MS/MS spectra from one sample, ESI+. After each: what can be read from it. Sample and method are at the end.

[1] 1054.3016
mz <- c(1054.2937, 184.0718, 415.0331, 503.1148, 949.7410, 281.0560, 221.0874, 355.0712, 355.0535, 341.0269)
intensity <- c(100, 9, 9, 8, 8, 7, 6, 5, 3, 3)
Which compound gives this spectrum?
Reads as siloxane background ion. A better scan would help confirm this. Retention time: 9.9 min.

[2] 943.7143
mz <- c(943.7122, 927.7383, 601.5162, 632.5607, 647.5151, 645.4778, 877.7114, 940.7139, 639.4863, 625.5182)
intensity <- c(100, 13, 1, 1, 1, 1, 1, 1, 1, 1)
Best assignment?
Ion formula C59H100KO6+; adduct and structure open. Another ion of the same compound would help confirm this. Retention time: 10.2 min.

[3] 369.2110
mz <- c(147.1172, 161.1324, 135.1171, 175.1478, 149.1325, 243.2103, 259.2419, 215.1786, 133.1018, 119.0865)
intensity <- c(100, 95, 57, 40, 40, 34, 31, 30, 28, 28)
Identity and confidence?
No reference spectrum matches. No confident formula. Low-mass fragments fit 161.1324 C12H17+, 149.1325 C11H17+, 147.1172 C11H15+, 135.1171 C10H15+, 133.1018 C10H13+, 119.0865 C9H11+. Retention time: 10.3 min.

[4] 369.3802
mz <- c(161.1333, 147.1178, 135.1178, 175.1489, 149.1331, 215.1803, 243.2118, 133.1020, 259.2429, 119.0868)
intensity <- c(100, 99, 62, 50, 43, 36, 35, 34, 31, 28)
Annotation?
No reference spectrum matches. No confident formula. Low-mass fragments fit 161.1333 C12H17+, 149.1331 C11H17+, 147.1178 C11H15+, 135.1178 C10H15+, 133.1020 C10H13+. Retention time: 10.5 min.

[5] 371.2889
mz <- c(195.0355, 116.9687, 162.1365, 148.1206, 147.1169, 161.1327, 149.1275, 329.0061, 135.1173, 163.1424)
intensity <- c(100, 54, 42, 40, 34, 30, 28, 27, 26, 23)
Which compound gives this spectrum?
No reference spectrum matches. No confident formula. Low-mass fragments fit 161.1327 C12H17+, 147.1169 C11H15+, 135.1173 C10H15+. Retention time: 10.5 min.

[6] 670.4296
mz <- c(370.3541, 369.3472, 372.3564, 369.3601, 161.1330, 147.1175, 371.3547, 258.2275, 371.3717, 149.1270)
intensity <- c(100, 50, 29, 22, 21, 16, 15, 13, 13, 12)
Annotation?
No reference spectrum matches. No confident formula. Low-mass fragments fit 161.1330 C12H17+, 147.1175 C11H15+. Retention time: 10.7 min.

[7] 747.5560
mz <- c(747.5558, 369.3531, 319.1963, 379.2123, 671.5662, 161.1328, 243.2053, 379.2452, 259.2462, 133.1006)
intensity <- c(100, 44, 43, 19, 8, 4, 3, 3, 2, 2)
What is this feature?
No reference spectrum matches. No confident formula. Low-mass fragments fit 161.1328 C12H17+, 133.1006 C10H13+. Retention time: 10.7 min.

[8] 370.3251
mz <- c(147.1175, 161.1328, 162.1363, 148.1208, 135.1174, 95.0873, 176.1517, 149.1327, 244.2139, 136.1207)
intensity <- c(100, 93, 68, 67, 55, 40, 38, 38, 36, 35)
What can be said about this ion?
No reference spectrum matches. No confident formula. Low-mass fragments fit 161.1328 C12H17+, 149.1327 C11H17+, 147.1175 C11H15+, 135.1174 C10H15+. Retention time: 10.7 min.

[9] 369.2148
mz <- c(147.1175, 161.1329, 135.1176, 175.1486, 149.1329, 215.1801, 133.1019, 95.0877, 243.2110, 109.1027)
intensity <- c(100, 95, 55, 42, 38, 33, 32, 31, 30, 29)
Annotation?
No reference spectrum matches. No confident formula. Low-mass fragments fit 161.1329 C12H17+, 149.1329 C11H17+, 147.1175 C11H15+, 135.1176 C10H15+, 133.1019 C10H13+. Retention time: 11.0 min.

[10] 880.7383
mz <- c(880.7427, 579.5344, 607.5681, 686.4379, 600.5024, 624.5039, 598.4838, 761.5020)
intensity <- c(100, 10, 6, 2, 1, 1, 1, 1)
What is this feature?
Tentative composition C56H98NO6+. Retention time: 12.3 min.
Annotated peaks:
  579.5344 C37H71O4+
  598.4838 C38H64NO4+
  600.5024 C38H66NO4+
  607.5681 C39H75O4+
  880.7427 C56H98NO6+ (precursor)

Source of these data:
Organism or sample type: Homo sapiens
Sample: material: plasma; method: QTOF positive mode
Title: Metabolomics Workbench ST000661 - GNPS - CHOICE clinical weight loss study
